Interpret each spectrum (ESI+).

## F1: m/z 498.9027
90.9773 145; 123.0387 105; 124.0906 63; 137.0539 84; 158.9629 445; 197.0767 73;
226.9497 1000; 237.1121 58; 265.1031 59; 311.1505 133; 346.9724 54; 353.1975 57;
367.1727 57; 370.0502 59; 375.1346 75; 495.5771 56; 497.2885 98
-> Reads as inorganic or metal-containing ion. RT 11.4 min.

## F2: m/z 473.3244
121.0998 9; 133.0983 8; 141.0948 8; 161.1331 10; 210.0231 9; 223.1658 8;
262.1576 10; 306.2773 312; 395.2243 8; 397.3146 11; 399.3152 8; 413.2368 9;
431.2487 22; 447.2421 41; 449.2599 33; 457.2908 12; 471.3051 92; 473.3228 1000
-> Ion formula probably C27H46NaO5+. A better scan would help confirm this. RT 6.1 min.

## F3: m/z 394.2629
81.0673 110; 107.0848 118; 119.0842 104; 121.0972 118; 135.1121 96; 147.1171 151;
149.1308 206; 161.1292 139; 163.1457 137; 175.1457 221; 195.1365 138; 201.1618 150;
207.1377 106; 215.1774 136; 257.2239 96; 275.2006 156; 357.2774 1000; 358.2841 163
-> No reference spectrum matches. No formula scored well. Neutral losses: HCl to 358.2841. Fragments with one fitting formula: 119.0842 C9H11+, 107.0848 C8H11+. RT 5.9 min.

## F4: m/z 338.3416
69.0688 893 (C5H9+); 79.0535 473 (C6H7+); 81.0684 534 (C6H9+); 83.0838 1000 (C6H11+); 86.0585 298 (C4H8NO+); 93.0696 783 (C7H9+);
95.0843 754 (C7H11+); 97.0635 310 (C6H9O+); 97.1003 713 (C7H13+); 100.0748 470 (C5H10NO+); 107.0843 500 (C8H11+); 111.0798 291 (C7H11O+);
111.1149 229 (C8H15+); 114.0899 218 (C6H12NO+); 121.1002 384 (C9H13+); 125.0933 252; 135.1152 598 (C10H15+); 139.1095 218 (C9H15O+)
-> Ion C22H44NO+, likely [M+H]+ of C22H43NO; structure open. Class: Fatty Acyls. RT 10.2 min.

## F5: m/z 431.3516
85.0264 45 (C4H5O2+); 95.0842 71 (C7H11+); 109.0992 100 (C8H13+); 120.0853 53; 123.0850 48; 124.0825 57;
149.1342 44; 151.0741 1000 (C9H11O2+); 152.0806 47; 157.1019 46; 163.1098 44 (C11H15O+); 165.0896 124 (C10H13O2+);
189.0877 75; 203.1006 88; 281.1804 46; 319.1959 79; 337.2027 237; 338.2094 104
-> Ion formula probably C28H47O3+. RT 7.5 min.

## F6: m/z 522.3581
91.0531 67 (C7H7+); 120.0796 98 (C8H10N+); 121.1012 93 (C9H13+); 123.1145 63 (C9H15+); 124.9994 73 (C2H6O4P+); 131.0823 116;
159.1147 139 (C12H15+); 165.1593 69; 166.0836 122 (C9H12NO2+); 184.0729 1000; 185.0763 119; 229.1547 70;
241.1965 68; 319.2700 81; 337.2749 75; 338.2777 98 (C17H41NO3P+); 359.1668 72; 519.3327 125
-> Ion formula probably C26H53NO7P+. RT 6.2 min.

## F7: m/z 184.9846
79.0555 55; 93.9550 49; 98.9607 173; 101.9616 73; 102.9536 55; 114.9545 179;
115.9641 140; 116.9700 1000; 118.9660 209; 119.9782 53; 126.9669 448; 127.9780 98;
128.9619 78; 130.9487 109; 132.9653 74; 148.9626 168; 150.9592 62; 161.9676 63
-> Reads as inorganic or metal-containing ion. RT 10.8 min.

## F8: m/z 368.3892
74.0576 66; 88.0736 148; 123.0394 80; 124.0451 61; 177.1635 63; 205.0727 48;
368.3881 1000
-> Ion formula C24H50NO+; adduct and structure open. A better scan would help confirm this. RT 10.4 min.

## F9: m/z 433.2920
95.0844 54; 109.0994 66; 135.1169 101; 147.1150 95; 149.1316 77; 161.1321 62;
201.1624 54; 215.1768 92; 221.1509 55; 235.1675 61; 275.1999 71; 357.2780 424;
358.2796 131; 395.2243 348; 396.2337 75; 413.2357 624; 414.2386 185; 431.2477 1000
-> Ion formula C24H42NaO5+; adduct and structure open. This ion alone may not settle the call. Much of the strong signal is not assigned to this ion. RT 6.0 min.

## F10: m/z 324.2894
62.0591 296 (C2H8NO+); 67.0529 582 (C5H7+); 69.0688 147 (C5H9+); 79.0529 392 (C6H7+); 81.0688 990 (C6H9+); 83.0838 99 (C6H11+);
91.0523 191 (C7H7+); 93.0686 455 (C7H9+); 95.0845 1000 (C7H11+); 98.0592 136 (C5H8NO+); 105.0688 214 (C8H9+); 107.0840 252 (C8H11+);
109.1000 395 (C8H13+); 119.0838 177 (C9H11+); 121.0997 163 (C9H13+); 133.1000 132 (C10H13+); 306.2781 225 (C20H36NO+ loss of H2O); 307.2753 102
-> Ion C20H38NO2+, likely [M+H]+ of C20H37NO2; structure open. RT 7.2 min.

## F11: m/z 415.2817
95.0840 101 (C7H11+); 107.0838 142 (C8H11+); 109.1008 98 (C8H13+); 110.0705 97; 121.1024 122; 133.1017 121;
135.1154 186 (C10H15+); 147.1149 85 (C11H15+); 149.1319 167 (C11H17+); 159.1146 119 (C12H15+); 161.1314 158 (C12H17+); 175.1452 107;
215.1777 149 (C16H23+); 357.2796 409; 395.2243 338; 396.2304 169; 413.2375 411; 415.2800 1000 (C24H40NaO4+ (precursor))
-> Ion formula C24H40NaO4+; adduct and structure open. RT 6.0 min.

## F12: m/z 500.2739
95.0840 38; 109.1014 40; 121.1014 44 (C9H13+); 131.0824 32; 149.1342 31; 165.0939 36;
176.9951 43; 191.1788 27; 195.0012 1000 (C3H9NaO6P+); 196.0071 101; 197.0039 57; 215.1799 54;
244.2959 31; 306.2780 117 (C20H36NO+); 307.2792 53; 369.6766 28; 497.3656 28; 500.2801 27
-> [M+Na]+ of C23H44NO7P; a weak lead is GP-NAE 18:2, CCCCCC=CCC=CCCCCCCCC(=O)NCCOP(=O)(O)OCC(O)CO or something close to it. Class: Glycerophospholipids. RT 6.1 min.
Chance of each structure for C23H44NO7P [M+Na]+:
- GP-NAE 18:2, CCCCCC=CCC=CCCCCCCCC(=O)NCCOP(=O)(O)OCC(O)CO 0.54
- CCCCCC=CCC=CCCCCCCCC(=O)C(CN)OP(=O)(O)OCC(O)CO 0.04
- other 0.42

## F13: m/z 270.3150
102.1242 38; 109.1027 32; 117.0674 40; 127.1010 31; 184.2087 40; 186.2197 580 (C12H28N+ loss of C6H12);
187.2223 120; 270.3140 1000 (C18H40N+ (precursor))
-> Ion formula C18H40N+; adduct and structure open. Class: Organonitrogen compounds. A better scan would help confirm this. RT 6.1 min.

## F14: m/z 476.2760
81.0679 51; 109.1001 71 (C8H13+); 120.9653 85; 136.9283 41; 192.9541 43; 195.0013 115 (C3H9NaO6P+);
239.2354 57 (C16H31O+); 308.2960 568; 309.3009 119; 313.2726 449 (C19H37O3+); 314.2760 215; 339.1899 39;
339.2890 129; 415.2216 68 (C19H37NaO6P+ loss of C2H7NO); 416.2215 46; 433.2320 1000 (C19H39NaO7P+ loss of C2H5N); 434.2394 216; 476.2753 69 (C21H44NNaO7P+ (precursor))
-> Probably LPE 16:0, C21H44NO7P, as [M+Na]+. RT 6.5 min.

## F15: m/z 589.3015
79.0527 21; 80.9452 29; 90.9730 26; 184.8846 25; 273.1593 32; 299.1377 277 (C17H19N2O3+);
300.1409 75; 301.1539 1000; 302.1574 317; 303.1613 21
-> [M+H]+ of C33H40N4O6; a weak lead is CCC1=C(C)C(=O)NC1=Cc1[nH]c(Cc2[nH]c(CC3=NC(=O)C(C)=C3CC)c(CCC(=O)O)c2C)c(C)c1CCC(=O)O or something close to it. RT 9.1 min.
Chance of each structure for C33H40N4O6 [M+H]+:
- CCC1=C(C)C(=Cc2[nH]c(Cc3[nH]c(C=C4NC(=O)C(CC)=C4C)c(C)c3CCC(=O)O)c(CCC(=O)O)c2C)NC1=O 0.25
- CCC1=C(C)C(=Cc2[nH]c(Cc3[nH]c(C=C4NC(=O)C(C)=C4CC)c(C)c3CCC(=O)O)c(CCC(=O)O)c2C)NC1=O 0.20
- CCC1=C(C)C(=O)N=C1Cc1[nH]c(Cc2[nH]c(CC3=NC(=O)C(C)=C3CC)c(C)c2CCC(=O)O)c(CCC(=O)O)c1C 0.06
- CCC1=C(C)C(=O)NC1=Cc1[nH]c(Cc2[nH]c(CC3=NC(=O)C(C)=C3CC)c(CCC(=O)O)c2C)c(C)c1CCC(=O)O 0.04
- other 0.45

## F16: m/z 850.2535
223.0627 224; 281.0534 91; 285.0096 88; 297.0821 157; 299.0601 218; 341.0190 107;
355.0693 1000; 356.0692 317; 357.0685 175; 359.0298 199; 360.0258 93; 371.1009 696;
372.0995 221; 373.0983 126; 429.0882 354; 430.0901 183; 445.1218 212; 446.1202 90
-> Reads as siloxane background ion. RT 10.4 min.

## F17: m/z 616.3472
122.0593 110 (C7H8NO+); 140.0715 113; 147.1164 67 (C11H15+); 170.0817 98; 188.0939 251; 206.1044 80;
220.0321 91; 294.0699 98 (C10H17NO7P+); 313.2724 1000 (C19H37O3+); 314.2758 234; 457.9814 71; 475.9981 72;
477.9941 124; 514.2881 156 (C26H45NO7P+); 532.3028 273; 533.3035 103; 540.0117 156; 558.0182 70
-> Ion C27H55NO12P+, likely [M+H]+ of C27H54NO12P; structure open. Class: Glycerophospholipids. RT 6.3 min.
Chance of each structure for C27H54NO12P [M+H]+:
- CCCCCCCCCCCCCCCC(=O)OCC(O)COP(=O)(O)OCCNCC1(O)OCC(O)C(O)C1O 0.41
- CCCCCCCCCCCCCCCC(=O)OC(CO)COP(=O)(O)OCCNCC1(O)OCC(O)C(O)C1O 0.13
- other 0.46

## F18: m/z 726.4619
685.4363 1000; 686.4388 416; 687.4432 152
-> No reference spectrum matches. Formula candidates: C35H68NO14+ (82% of fragment height). RT 11.3 min.

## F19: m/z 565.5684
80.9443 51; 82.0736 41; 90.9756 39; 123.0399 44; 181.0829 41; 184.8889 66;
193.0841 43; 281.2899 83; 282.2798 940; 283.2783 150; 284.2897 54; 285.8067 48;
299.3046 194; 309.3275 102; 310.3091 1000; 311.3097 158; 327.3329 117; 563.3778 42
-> Ion formula probably C36H73N2O2+. The call may need more than this one scan. RT 9.7 min.

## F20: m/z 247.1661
67.0359 45; 83.0583 67; 107.0587 119 (C6H7N2+); 124.0857 1000 (C6H10N3+); 125.0901 89; 148.0858 221 (C8H10N3+ loss of C4H9N3);
165.1099 48; 194.8647 49; 212.8837 79
-> Ion formula probably C12H19N6+. RT 9.7 min.

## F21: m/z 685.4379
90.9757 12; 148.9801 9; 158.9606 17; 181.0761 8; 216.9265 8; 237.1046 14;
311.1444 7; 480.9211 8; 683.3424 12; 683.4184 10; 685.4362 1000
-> Ion formula C42H63NaO4P+; adduct and structure open. This ion alone may not settle the call. RT 11.2 min.

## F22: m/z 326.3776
95.0863 32; 143.0893 27; 147.0779 37; 186.2205 421 (C12H28N+); 187.2204 61; 191.1086 38;
265.1380 27; 326.3773 1000 (C22H48N+ (precursor))
-> Ion formula C22H48N+; adduct and structure open. Class: Organonitrogen compounds. A better scan would help confirm this. RT 7.3 min.

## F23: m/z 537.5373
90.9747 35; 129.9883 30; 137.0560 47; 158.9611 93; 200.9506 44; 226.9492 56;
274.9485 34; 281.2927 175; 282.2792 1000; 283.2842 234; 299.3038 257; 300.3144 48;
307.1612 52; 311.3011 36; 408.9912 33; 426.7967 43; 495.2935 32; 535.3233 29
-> Ion formula C34H69N2O2+; adduct and structure open. A better scan would help confirm this. RT 11.4 min.

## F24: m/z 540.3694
107.0841 77 (C8H11+); 120.0796 284 (C8H10N+ phenylalanine immonium); 121.0985 54; 166.0854 1000 (C9H12NO2+ (*NC(Cc1ccccc1)C(=O)O)); 167.0875 74; 201.1616 103 (C15H21+);
211.1442 64; 213.1660 77; 215.1802 124; 216.1863 80; 239.1758 57 (C18H23+); 254.2116 55;
274.1414 64 (C16H20NO3+); 321.2553 158 (C24H33+); 322.2598 52; 339.2708 259; 504.3481 295; 505.3536 85
-> Likely Phe-DCA, CC(CCC(=O)NC(Cc1ccccc1)C(=O)O)C1CCC2C3CCC4CC(O)CCC4(C)C3CC(O)C12C (C33H49NO5, [M+H]+). RT 6.2 min.
Chance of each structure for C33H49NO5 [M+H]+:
- Phe-DCA, CC(CCC(=O)NC(Cc1ccccc1)C(=O)O)C1CCC2C3CCC4CC(O)CCC4(C)C3CC(O)C12C 0.70
- Phenylalanine conjugated chenodeoxycholic acid, CC(CCC(=O)NC(Cc1ccccc1)C(=O)O)C1CCC2C3C(O)CC4CC(O)CCC4(C)C3CCC12C 0.04
- other 0.26

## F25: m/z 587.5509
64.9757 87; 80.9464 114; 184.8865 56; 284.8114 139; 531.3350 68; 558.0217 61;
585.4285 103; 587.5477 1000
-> Ion formula C36H72N2NaO2+; adduct and structure open. This ion alone may not settle the call. RT 9.7 min.

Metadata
Source: Homo sapiens
Acquired on: maXis
Preparation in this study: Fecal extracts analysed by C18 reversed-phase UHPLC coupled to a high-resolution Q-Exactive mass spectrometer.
Clinical group: Crohn's disease
Material: feces
Study: IBD Severity Part 2 Human Samples
Keywords: Human, IBD, Fecal, Serum
Accession: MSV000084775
